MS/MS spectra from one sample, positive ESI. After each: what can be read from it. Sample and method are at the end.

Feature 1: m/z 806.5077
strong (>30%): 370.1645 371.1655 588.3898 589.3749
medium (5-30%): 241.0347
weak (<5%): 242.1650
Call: Ion formula probably C48H69N3NaO6+. A better scan would help confirm this. Retention 2501 s.
Chance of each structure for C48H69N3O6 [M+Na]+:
  0.12 Irganox 3114, CC(C)(C)c1cc(Cn2c(=O)n(Cc3cc(C(C)(C)C)c(O)c(C(C)(C)C)c3)c(=O)n(Cc3cc(C(C)(C)C)c(O)c(C(C)(C)C)c3)c2=O)cc(C(C)(C)C)c1O
  0.88 something else
Assigned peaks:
  371.1655 C25H23O3+

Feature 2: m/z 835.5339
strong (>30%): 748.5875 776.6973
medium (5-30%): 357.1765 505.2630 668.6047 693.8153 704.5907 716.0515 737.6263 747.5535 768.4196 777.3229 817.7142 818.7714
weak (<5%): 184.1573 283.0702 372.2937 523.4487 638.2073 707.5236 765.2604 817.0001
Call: Ion formula probably C48H76NaO10+. A better scan would help confirm this. Much of the strong signal is not assigned to this ion. Retention 2398 s.

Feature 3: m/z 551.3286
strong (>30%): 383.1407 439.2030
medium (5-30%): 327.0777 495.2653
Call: [M+H]+ of C34H47O4P; best candidate, uncertain: bis(2,4-ditert-butylphenyl) phenyl phosphate, CC(C)(C)c1ccc(OP(=O)(Oc2ccccc2)Oc2ccc(C(C)(C)C)cc2C(C)(C)C)c(C(C)(C)C)c1. Likely class: Organic phosphoric acids and derivatives. Retention 2565 s.
Chance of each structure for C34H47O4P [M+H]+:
  0.55 bis(2,4-ditert-butylphenyl) phenyl phosphate, CC(C)(C)c1ccc(OP(=O)(Oc2ccccc2)Oc2ccc(C(C)(C)C)cc2C(C)(C)C)c(C(C)(C)C)c1
  0.45 something else
Assigned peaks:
  327.0777 C18H16O4P+
  383.1407 C22H24O4P+ loss of C12H24
  439.2030 C26H32O4P+ loss of C8H16
  495.2653 C30H40O4P+ loss of C4H8

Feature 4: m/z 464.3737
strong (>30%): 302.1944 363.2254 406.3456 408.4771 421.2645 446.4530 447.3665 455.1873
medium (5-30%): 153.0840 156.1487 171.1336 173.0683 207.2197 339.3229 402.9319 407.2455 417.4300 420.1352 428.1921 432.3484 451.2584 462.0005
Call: Ion formula probably C28H50NO4+. A better scan would help confirm this. Retention 2540 s.

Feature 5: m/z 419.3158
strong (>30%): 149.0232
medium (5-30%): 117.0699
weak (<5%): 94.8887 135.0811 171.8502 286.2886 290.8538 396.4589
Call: C26H43O4+; most likely C26H42O4 as [M+H]+. No structure assigned. Likely class: Benzene and substituted derivatives. Retention 2542 s.
Chance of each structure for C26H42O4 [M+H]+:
  0.22 Diisononyl phthalate, CC(C)CCCCCCOC(=O)c1ccccc1C(=O)OCCCCCCC(C)C
  0.06 Octyl decyl phthalate, CCCCCCCCCCOC(=O)c1ccccc1C(=O)OCCCCCCCC
  0.04 1-O-dodecyl 2-O-(4-methylpentyl) benzene-1,2-dicarboxylate, CCCCCCCCCCCCOC(=O)c1ccccc1C(=O)OCCCC(C)C
  0.04 Dinonyl phthalate, CCCCCCCCCOC(=O)c1ccccc1C(=O)OCCCCCCCCC
  0.03 Di(2-nonyl) phthalate, CCCCCCCC(C)OC(=O)c1ccccc1C(=O)OC(C)CCCCCCC
  0.61 something else
Assigned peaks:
  117.0699 C9H9+
  135.0811 C9H11O+
  149.0232 C8H5O3+

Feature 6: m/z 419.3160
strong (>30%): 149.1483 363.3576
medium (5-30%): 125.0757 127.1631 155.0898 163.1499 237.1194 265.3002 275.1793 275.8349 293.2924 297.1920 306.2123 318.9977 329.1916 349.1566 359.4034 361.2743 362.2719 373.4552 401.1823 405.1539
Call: Ion formula probably C26H43O4+. Retention 2616 s.

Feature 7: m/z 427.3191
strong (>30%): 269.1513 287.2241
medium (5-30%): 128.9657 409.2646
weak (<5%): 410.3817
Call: Unknown. Retention 2387 s.

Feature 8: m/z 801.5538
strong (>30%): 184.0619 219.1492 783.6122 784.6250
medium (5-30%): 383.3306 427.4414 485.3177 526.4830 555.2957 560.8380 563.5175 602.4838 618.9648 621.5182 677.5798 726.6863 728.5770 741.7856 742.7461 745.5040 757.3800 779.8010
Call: Ion formula probably C48H73N4O6+. This ion alone may not settle the call. Retention 2429 s.

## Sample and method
Sample origin: Homo sapiens
Instrument: LTQ Orbitrap Velos
This injection: material: cultured lung cells, lipid extract; method: lipidomics LC-MS/MS, positive mode, C18 column, LTQ Orbitrap Velos; treatment: mock infection; extract: MPLEx chloroform/methanol, organic phase (lipids); strain: Calu-3; time: 0 h
Title: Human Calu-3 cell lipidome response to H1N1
